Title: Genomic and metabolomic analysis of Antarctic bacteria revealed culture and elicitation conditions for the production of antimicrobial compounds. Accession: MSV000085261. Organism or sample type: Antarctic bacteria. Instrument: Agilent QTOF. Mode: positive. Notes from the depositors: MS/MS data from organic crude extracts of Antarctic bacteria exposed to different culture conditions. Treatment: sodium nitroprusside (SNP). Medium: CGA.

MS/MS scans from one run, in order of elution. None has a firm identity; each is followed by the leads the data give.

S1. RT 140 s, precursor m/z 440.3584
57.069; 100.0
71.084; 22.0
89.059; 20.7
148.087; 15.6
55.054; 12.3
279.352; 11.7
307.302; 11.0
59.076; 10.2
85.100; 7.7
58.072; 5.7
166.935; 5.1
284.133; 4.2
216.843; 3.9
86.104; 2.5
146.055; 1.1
C22H50NO7+; most likely C22H46O7 as [M+NH4]+. No structure assigned. Class: Organooxygen compounds.
Peak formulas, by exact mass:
- 55.054 C4H7+
- 57.069 C4H9+
- 71.084 C5H11+
- 85.100 C6H13+
- 89.059 C4H9O2+
Chance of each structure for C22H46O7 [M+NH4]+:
- 0.50 CCCCCCCCCCOCCOCCOCCOCCOCCOCCO
- 0.50 something else

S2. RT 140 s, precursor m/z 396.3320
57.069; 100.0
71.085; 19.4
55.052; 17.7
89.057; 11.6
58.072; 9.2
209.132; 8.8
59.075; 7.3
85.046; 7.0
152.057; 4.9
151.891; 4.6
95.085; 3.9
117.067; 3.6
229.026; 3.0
C20H46NO6+; most likely C20H42O6 as [M+NH4]+. No structure assigned. A better scan would help confirm this.
Peak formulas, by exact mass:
- 57.069 C4H9+
- 71.085 C5H11+
Chance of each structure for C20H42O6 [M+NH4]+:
- 0.27 2-[2-[2-[2-(2-decoxyethoxy)ethoxy]ethoxy]ethoxy]ethanol, CCCCCCCCCCOCCOCCOCCOCCOCCO
- 0.06 2-[2-[12-[2-(2-hydroxyethoxy)ethoxy]dodecoxy]ethoxy]ethanol, OCCOCCOCCCCCCCCCCCCOCCOCCO
- 0.67 something else

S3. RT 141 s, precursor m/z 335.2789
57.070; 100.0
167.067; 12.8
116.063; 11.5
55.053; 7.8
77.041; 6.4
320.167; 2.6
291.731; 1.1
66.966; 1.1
Tentative composition C18H39O5+.
Peak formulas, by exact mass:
- 55.053 C4H7+
- 57.070 C4H9+

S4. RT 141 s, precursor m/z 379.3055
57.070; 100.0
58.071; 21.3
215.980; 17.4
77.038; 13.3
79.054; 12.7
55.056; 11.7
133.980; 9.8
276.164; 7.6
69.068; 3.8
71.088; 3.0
Tentative composition C20H43O6+. This ion alone may not settle the call.
Peak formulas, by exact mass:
- 55.056 C4H7+
- 57.070 C4H9+
- 77.038 C6H5+
- 79.054 C6H7+

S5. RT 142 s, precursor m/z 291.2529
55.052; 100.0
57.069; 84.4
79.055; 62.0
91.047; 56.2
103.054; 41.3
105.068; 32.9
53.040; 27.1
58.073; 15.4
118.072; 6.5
Tentative composition C16H35O4+. A better scan would help confirm this.

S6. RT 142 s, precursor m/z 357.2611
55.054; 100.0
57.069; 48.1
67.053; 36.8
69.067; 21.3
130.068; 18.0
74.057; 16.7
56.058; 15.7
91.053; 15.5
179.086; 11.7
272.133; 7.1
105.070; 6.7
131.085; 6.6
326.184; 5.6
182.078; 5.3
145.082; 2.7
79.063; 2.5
Tentative composition C20H37O5+.
Peak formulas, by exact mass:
- 55.054 C4H7+
- 57.069 C4H9+
- 67.053 C5H7+
- 91.053 C7H7+
- 105.070 C8H9+
- 131.085 C10H11+

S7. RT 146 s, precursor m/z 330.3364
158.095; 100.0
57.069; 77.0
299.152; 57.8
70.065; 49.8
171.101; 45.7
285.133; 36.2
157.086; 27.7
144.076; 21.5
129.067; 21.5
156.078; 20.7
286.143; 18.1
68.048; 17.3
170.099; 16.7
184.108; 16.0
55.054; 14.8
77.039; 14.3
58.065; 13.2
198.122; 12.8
Tentative composition C20H44NO2+. Much of the strong signal is not assigned to this ion.

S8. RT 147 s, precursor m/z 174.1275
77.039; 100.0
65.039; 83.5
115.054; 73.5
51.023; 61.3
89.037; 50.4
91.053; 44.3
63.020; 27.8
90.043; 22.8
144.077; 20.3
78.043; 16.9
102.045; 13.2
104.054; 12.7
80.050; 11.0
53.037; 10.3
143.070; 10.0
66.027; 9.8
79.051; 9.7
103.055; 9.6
[M+H]+ of C12H15N; best candidate, uncertain: 2,2,4-Trimethyl-1,2-dihydroquinoline, CC1=CC(C)(C)Nc2ccccc21.
Peak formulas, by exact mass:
- 51.023 C4H3+
- 53.037 C4H5+
- 65.039 C5H5+
- 77.039 C6H5+ loss of C6H11N
- 80.050 C5H6N+ loss of C7H10
- 89.037 C7H5+ loss of C5H11N
- 91.053 C7H7+ loss of C5H9N
- 103.055 C8H7+ loss of C4H9N
- 115.054 C9H7+ loss of C3H9N
Chance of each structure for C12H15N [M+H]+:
- 0.55 2,2,4-Trimethyl-1,2-dihydroquinoline, CC1=CC(C)(C)Nc2ccccc21
- 0.45 something else
